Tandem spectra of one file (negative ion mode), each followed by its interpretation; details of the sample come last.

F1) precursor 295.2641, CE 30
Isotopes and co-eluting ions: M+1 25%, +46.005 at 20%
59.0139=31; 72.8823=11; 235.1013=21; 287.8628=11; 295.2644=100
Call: Best ion formula, uncertain: C19H35O2-. A better scan would help confirm this. It comes off at 1.4 min.

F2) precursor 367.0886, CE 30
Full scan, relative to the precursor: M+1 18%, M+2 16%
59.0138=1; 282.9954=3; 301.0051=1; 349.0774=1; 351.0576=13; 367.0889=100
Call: Likely metal adduct ion. It comes off at 1.4 min.

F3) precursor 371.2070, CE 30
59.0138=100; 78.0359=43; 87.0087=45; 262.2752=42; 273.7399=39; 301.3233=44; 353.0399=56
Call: Best ion formula, uncertain: C19H31O7-. Much of the strong signal is not assigned to this ion. The spectrum may be mixed. It comes off at 1.4 min.

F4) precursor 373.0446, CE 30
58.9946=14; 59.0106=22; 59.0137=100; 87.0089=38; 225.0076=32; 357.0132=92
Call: No confident formula. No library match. The spectrum may be mixed. It comes off at 1.4 min.

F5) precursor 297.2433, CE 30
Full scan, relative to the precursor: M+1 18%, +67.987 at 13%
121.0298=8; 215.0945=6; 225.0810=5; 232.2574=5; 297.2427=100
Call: The ion is C18H33O3-. A better scan would help confirm this. It comes off at 1.4 min.

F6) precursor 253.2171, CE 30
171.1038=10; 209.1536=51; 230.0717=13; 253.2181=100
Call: C16H29O2-; most likely C16H30O2 as [M-H]-. No structure assigned. The spectrum may be mixed. It comes off at 1.4 min.

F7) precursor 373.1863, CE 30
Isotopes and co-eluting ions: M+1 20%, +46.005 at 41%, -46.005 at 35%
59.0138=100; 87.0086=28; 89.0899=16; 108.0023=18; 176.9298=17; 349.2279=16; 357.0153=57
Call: Best ion formula, uncertain: C18H29O8-. A better scan would help confirm this. It comes off at 1.4 min.
Peaks: 59.0138: C2H3O2- | 87.0086: C3H3O3-

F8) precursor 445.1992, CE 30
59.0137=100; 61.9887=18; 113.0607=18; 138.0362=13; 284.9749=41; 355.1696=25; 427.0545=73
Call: No confident formula. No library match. The spectrum may be mixed. It comes off at 1.4 min.

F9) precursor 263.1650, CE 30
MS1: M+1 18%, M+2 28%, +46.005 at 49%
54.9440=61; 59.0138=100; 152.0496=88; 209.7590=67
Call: Best ion formula, uncertain: C16H23O3-. Much of the strong signal is not assigned to this ion. It comes off at 1.4 min.

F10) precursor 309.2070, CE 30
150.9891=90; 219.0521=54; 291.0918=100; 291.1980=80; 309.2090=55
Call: Best ion formula, uncertain: C18H29O4-. A better scan would help confirm this. The spectrum may be mixed. It comes off at 1.4 min.

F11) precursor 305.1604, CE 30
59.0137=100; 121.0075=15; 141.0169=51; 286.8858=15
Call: Best ion formula, uncertain: C14H25O7-. A better scan would help confirm this. The spectrum may be mixed. It comes off at 1.4 min.
Peaks: 59.0137: C2H3O2-

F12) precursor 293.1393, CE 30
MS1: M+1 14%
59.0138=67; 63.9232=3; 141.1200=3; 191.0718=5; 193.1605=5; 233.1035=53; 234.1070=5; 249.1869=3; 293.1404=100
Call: Best ion formula, uncertain: C16H21O5-. It comes off at 1.4 min.
Peaks: 59.0138: C2H3O2- | 191.0718: C11H11O3- | 193.1605: C13H21O- | 293.1404: precursor

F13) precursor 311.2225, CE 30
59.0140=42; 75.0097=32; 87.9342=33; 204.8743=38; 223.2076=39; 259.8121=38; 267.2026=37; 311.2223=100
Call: Best ion formula, uncertain: C18H31O4-. The spectrum may be mixed. It comes off at 1.4 min.

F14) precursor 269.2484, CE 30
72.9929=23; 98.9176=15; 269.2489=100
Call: Best ion formula, uncertain: C17H33O2-. A better scan would help confirm this. The spectrum may be mixed. It comes off at 1.4 min.

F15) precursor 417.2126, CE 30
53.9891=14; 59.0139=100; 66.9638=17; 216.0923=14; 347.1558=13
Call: The ion is C20H33O9-. A better scan would help confirm this. The spectrum may be mixed. It comes off at 1.4 min.
Peaks: 59.0139: C2H3O2-

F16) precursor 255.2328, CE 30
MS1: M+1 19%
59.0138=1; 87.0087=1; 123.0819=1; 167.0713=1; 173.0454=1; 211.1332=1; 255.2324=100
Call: C16H31O2-; most likely C16H32O2 as [M-H]-. No structure assigned. It comes off at 1.4 min.

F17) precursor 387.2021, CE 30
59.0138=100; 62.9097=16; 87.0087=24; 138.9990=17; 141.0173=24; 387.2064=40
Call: Best ion formula, uncertain: C19H31O8-. The spectrum may be mixed. It comes off at 1.4 min.
Peaks: 59.0138: C2H3O2- | 87.0087: C3H3O3- | 387.2064: precursor

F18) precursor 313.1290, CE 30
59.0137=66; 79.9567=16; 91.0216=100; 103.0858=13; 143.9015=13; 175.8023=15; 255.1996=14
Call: The ion is C15H21O7-. Another ion of the same compound would help confirm this. Much of the strong signal is not assigned to this ion. The spectrum may be mixed. It comes off at 1.4 min.

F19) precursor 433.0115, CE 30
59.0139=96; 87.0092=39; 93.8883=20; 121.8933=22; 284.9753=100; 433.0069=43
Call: No confident formula. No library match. The spectrum may be mixed. It comes off at 1.4 min.

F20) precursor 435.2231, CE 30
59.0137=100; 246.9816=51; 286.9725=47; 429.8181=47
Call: Best ion formula, uncertain: C20H35O10-. A better scan would help confirm this. Much of the strong signal is not assigned to this ion. The spectrum may be mixed. It comes off at 1.4 min.

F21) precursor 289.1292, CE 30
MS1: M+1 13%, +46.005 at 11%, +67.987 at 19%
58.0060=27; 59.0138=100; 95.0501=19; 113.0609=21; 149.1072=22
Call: Best ion formula, uncertain: C13H21O7-. It comes off at 1.4 min.
Peaks: 59.0138: C2H3O2- | 95.0501: C6H7O- | 113.0609: C6H9O2-

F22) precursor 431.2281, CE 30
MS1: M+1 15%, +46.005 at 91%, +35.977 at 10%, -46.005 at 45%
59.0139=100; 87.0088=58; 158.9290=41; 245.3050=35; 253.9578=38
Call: The ion is C21H35O9-. A better scan would help confirm this. It comes off at 1.4 min.
Peaks: 59.0139: C2H3O2- | 87.0088: C3H3O3-

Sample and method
Sample origin: Caenorhabditis elegans
Instrument: Thermo Orbitrap ID-X Tribrid
Study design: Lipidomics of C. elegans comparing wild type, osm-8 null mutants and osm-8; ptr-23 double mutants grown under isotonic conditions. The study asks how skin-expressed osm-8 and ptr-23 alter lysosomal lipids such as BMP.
Medium: NGM plates with OP50, 51 mM NaCl
Genotype: osm-8(dr170) mutant
Time: day 1 adult
Method: negative mode lipidomics, C18
Material: whole worms (day 1 adults)
Data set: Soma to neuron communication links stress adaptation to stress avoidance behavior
